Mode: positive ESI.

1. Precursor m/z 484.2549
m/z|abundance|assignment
95.0491|381|C6H7O+
99.0442|715|C5H7O2+
109.0649|332|C7H9O+
119.0856|300|C9H11+
121.0648|307|C8H9O+
333.1698|322|C19H25O5+
343.1541|351|
371.1466|362|
385.1640|401|C22H25O6+ (C2H13NO3 lost)
389.1583|396|C21H25O7+ (C3H13NO2 lost)
403.1736|517|
413.1996|300|
417.1467|332|
421.1864|375|C22H29O8+ (C2H9NO lost)
431.1587|493|
431.2187|417|
449.1747|999|
467.1863|330|
ID: Tentative composition C24H38NO9+. Estimated probability 0.56. RT 393 s.

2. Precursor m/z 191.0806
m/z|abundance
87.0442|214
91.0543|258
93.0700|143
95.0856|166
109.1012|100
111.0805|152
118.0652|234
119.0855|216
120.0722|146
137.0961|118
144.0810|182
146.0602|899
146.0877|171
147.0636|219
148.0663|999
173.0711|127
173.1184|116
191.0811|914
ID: Losses from the precursor: H2O to 173.0711, CH3NO to 146.0602. Low-mass fragments fit 144.0810 C10H10N+, 119.0855 C9H11+, 118.0652 C8H8N+, 111.0805 C7H11O+, 95.0856 C7H11+, 93.0700 C7H9+, 91.0543 C7H7+, 87.0442 C4H7O2+. Formula: undetermined. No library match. RT 160 s.

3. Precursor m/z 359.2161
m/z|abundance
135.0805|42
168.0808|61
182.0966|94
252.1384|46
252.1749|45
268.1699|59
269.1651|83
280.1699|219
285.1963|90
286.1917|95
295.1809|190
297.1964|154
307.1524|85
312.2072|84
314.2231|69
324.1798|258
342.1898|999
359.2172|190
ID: Losses from the precursor: NH3 to 342.1898, H2O + NH3 to 324.1798. Ranked ion formulas (unconfirmed): C21H31N2OS+ (score 0.65, explains 72%). The first would be C21H30N2OS as [M+H]+. Under C21H31N2OS+: peaks explained: 342.1898 C21H28NOS+, 297.1964 C19H25N2O+, 295.1809 C19H23N2O+, 285.1963 C18H25N2O+, 280.1699 C19H22NO+, 269.1651 C17H21N2O+, 268.1699 C18H22NO+, 252.1749 C18H22N+, 252.1384 C17H18NO+, 182.0966 C13H12N+, 168.0808 C12H10N+, 135.0805 C9H11O+. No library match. RT 342 s.

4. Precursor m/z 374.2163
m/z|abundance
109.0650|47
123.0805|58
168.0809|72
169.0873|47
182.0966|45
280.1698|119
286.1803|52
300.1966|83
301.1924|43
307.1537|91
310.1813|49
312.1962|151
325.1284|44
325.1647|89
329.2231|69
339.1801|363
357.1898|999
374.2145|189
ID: Losses from the precursor: NH3 to 357.1898, H2O + NH3 to 339.1801. Low-mass fragments fit 123.0805 C8H11O+. Ranked ion formulas (unconfirmed): C18H32NO7+ (score 0.29, explains 62%). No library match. RT 453 s.

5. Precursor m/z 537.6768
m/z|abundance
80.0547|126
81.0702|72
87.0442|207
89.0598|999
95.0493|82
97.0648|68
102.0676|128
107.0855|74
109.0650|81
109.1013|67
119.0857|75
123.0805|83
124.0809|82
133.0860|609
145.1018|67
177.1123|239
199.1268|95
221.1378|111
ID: Low-mass fragments fit 145.1018 C11H13+, 133.0860 C6H13O3+, 123.0805 C8H11O+, 119.0857 C9H11+, 109.1013 C8H13+, 109.0650 C7H9O+, 107.0855 C8H11+, 97.0648 C6H9O+, 95.0493 C6H7O+, 89.0598 C4H9O2+, 87.0442 C4H7O2+, 81.0702 C6H9+. Formula: undetermined. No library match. RT 383 s.

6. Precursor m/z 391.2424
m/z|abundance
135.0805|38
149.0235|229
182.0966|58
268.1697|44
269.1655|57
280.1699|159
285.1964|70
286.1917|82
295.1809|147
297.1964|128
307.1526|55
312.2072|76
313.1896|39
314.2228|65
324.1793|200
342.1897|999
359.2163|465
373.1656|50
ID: Losses from the precursor: CH4O to 359.2163. Ranked ion formulas (unconfirmed): C22H35N2O2S+ (score 0.09, explains 75%). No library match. RT 344 s.

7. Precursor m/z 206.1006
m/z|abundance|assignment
118.0650|93|C8H8N+ (C4H8S lost)
132.0808|48|C9H10N+ (C3H6S lost)
144.0809|134|C10H10N+ (C2H6S lost)
146.0600|759|
159.0917|85|
171.0634|46|
189.0739|999|C12H13S+ (NH3 lost)
ID: Likely formula C12H15NS ([M+H]+, ion C12H16NS+). Estimated probability 0.75. RT 163 s.

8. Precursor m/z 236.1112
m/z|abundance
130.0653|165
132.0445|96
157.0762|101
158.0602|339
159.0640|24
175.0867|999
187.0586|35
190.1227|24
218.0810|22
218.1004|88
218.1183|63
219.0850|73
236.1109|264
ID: Likely formula C12H14N2O3 ([M+H]+, ion C12H15N2O3+). The selected precursor is its M+1 isotope peak. Estimated probability 0.86. RT 182 s.

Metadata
Source given for the study: environmental samples
Mass spectrometer: Q Exactive
Preparation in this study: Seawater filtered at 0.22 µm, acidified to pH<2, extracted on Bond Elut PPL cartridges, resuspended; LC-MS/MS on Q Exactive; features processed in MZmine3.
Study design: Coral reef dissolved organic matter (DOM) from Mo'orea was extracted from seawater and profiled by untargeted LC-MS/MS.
Setting: coral reef, Mo'orea
Method: Q Exactive LC-MS/MS, PPL extract
Material: seawater DOM (PPL extract)
Project: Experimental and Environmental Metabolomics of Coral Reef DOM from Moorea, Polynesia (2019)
